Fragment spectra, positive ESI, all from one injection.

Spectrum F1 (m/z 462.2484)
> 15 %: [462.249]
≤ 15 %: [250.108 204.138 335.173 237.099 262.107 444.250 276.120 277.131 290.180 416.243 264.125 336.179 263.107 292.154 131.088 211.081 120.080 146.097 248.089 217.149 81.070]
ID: Best ion formula, uncertain: C25H36NO7+. This ion alone may not settle the call. Retention 9.2 min. CE 32.
Peaks:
- 462.249 precursor
- 416.243 C24H34NO5+ (CH2O2 lost)
- 335.173 C18H25NO5+•
- 292.154 C16H22NO4+
- 277.131 C15H19NO4+•
- 262.107 C14H16NO4+
- 250.108 C13H16NO4+
- 237.099 C12H15NO4+•
- 211.081 C7H15O7+
- 204.138 C13H18NO+
- 146.097 C10H12N+
- 120.080 C8H10N+
- 81.070 C6H9+

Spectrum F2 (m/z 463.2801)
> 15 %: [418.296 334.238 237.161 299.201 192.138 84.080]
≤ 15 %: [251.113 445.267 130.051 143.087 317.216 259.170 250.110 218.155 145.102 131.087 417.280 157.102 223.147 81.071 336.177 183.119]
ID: Low-mass fragments fit 81.071 C6H9+. The spectrum may be mixed. Retention 9.2 min. CE 32.

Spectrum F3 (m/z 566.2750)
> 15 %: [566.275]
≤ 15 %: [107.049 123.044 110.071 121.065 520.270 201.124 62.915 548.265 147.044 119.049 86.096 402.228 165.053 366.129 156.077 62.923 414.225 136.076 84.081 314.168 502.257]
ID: Neutral losses: H2O to 548.265, CH2O2 to 520.270. Low-mass fragments fit 156.077 C6H10N3O2+, 136.076 C8H10NO+, 123.044 C7H7O2+, 121.065 C8H9O+, 110.071 C5H8N3+, 107.049 C7H7O+, 86.096 C5H12N+, 84.081 C5H10N+. Tentative formulas, best first: C25H40N7O6S+ (90% of fragment height). Retention 9.2 min. CE 32.

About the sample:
Source: Homo sapiens
Mass spectrometer: Thermo Q Exactive HF-X Orbitrap
Run details: birth outcome: Not-live birth; material: seminal plasma; clinical group: low semen quality; chromatography: Reversed phase; Acquity UPLC HSS T3 C18 (100 x 2.1mm, 1.8um); seminal quality: LSQ
Data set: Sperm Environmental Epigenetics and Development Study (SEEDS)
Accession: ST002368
